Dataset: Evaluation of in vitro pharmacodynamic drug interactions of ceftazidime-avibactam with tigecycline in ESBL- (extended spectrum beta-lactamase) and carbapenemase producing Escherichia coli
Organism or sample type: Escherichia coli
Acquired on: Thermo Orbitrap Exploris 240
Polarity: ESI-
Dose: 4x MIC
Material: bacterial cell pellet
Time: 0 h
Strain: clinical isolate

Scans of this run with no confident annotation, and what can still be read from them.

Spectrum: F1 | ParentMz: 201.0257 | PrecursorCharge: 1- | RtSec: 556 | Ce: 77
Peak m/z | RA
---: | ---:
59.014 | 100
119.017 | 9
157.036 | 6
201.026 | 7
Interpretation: Formula candidates: C5H13O4S2- (72% of fragment height).

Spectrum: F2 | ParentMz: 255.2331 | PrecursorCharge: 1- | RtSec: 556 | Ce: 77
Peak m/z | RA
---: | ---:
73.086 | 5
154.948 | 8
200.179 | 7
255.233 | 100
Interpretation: The ion is C16H31O2-.

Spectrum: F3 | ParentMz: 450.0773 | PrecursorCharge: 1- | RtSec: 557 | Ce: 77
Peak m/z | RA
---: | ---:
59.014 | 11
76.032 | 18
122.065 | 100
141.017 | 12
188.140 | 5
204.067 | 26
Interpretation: Formula candidates: C25H15F3NO2S- (92% of fragment height).

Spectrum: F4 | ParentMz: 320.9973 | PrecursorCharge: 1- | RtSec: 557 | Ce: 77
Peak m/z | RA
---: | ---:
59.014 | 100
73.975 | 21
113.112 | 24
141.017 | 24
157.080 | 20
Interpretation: Likely salt cluster ion: C6H12O10PNa2-.

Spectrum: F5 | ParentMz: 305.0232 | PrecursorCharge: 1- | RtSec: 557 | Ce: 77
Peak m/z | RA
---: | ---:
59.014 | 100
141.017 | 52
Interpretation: Likely salt cluster ion: C8H12O8Na3-.

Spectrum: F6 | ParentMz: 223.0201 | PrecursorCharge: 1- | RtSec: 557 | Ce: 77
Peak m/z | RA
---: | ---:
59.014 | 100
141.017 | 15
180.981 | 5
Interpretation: Likely salt cluster ion: C6H9O6Na2-.

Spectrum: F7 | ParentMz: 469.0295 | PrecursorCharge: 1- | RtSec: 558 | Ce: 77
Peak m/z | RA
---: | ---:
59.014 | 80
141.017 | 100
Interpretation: Likely salt cluster ion: C12H18O12Na5-.

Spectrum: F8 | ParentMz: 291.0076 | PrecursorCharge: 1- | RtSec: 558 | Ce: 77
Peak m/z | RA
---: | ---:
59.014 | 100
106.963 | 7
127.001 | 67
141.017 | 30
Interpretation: The ion is C7H14Cl2N2O4P-. This scan alone may not settle the call.

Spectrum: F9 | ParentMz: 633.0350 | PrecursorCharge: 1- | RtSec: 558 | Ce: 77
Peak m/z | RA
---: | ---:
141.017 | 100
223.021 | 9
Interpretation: Likely salt cluster ion: C16H24O16Na7-.

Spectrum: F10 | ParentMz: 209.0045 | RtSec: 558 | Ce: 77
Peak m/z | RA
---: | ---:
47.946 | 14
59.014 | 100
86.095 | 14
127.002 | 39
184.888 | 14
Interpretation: Likely salt cluster ion: C5H7O6Na2-. This scan alone may not settle the call.

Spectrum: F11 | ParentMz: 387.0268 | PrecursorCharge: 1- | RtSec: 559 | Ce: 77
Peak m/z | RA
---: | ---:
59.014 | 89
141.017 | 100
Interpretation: Likely salt cluster ion: C10H15O10Na4-.

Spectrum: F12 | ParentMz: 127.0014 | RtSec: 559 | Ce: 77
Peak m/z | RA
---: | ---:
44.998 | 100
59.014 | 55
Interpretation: Likely salt cluster ion: C3H4O4Na-.

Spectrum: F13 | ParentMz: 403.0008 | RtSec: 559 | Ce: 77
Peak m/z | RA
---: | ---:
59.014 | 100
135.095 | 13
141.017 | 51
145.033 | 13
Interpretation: Likely salt cluster ion: C10H15O10Na3K-. This scan alone may not settle the call.

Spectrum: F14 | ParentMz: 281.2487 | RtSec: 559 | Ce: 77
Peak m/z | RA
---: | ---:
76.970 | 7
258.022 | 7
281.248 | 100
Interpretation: The ion is C18H33O2-. This scan alone may not settle the call.

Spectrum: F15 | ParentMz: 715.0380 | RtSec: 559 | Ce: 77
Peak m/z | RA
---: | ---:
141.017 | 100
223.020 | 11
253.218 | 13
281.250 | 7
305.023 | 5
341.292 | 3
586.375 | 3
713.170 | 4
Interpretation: Likely salt cluster ion: C18H27O18Na8-.

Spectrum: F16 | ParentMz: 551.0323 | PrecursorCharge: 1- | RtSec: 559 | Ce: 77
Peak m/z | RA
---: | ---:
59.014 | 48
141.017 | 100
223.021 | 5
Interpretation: Likely salt cluster ion: C14H21O14Na6-.

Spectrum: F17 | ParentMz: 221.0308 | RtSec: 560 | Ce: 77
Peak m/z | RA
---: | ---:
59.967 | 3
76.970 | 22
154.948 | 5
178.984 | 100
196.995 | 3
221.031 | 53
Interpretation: Reads as inorganic or metal-containing ion.

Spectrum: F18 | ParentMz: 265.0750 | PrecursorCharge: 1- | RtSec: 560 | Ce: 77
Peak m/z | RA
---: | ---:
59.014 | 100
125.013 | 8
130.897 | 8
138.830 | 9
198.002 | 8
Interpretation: Ion C10H17O6S-, likely [M-H]- of C10H18O6S; structure open. This scan alone may not settle the call.
Peak assignments: 59.014 = C2H3O2-

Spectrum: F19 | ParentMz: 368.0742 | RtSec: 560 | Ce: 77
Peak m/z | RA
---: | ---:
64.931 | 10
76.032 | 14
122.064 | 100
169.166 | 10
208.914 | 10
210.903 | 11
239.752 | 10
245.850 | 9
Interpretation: Formula candidates: C15H18N3O4S2- (42% of fragment height).

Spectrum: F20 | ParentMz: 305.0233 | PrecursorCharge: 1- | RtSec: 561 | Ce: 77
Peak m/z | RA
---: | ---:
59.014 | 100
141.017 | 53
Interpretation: Likely salt cluster ion: C8H12O8Na3-.

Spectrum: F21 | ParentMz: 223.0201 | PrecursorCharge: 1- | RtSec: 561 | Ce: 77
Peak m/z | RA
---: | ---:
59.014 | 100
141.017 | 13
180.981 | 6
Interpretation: Likely salt cluster ion: C6H9O6Na2-.

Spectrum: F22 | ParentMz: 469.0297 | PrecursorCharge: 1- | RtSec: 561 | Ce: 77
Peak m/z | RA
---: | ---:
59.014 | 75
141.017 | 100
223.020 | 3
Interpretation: Likely salt cluster ion: C12H18O12Na5-.

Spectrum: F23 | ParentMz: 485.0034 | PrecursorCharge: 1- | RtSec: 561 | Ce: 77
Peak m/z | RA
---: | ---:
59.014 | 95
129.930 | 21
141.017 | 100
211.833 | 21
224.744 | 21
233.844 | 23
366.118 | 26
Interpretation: Likely salt cluster ion: C12H18O12Na4K-. This scan alone may not settle the call.

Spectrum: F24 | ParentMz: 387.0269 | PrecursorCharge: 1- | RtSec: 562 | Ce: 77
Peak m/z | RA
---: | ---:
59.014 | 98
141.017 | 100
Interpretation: Likely salt cluster ion: C10H15O10Na4-.

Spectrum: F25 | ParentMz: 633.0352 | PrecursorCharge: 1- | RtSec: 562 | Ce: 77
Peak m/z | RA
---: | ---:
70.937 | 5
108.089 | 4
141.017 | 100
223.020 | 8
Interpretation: Likely salt cluster ion: C16H24O16Na7-.

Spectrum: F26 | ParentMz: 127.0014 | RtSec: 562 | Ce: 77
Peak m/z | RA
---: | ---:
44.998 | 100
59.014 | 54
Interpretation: Likely salt cluster ion: C3H4O4Na-. This scan alone may not settle the call.

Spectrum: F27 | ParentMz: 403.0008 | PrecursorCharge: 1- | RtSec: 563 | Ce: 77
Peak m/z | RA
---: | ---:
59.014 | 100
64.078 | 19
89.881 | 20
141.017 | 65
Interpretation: Likely salt cluster ion: C10H15O10Na3K-. This scan alone may not settle the call.

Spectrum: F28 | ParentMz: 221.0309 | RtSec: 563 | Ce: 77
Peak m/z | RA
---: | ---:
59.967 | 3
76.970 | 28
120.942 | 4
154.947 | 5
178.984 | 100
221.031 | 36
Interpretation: Reads as inorganic or metal-containing ion.

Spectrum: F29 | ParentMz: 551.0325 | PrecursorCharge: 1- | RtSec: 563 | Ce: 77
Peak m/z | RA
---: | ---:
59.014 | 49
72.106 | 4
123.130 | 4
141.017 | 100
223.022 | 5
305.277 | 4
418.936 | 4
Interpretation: Likely salt cluster ion: C14H21O14Na6-.
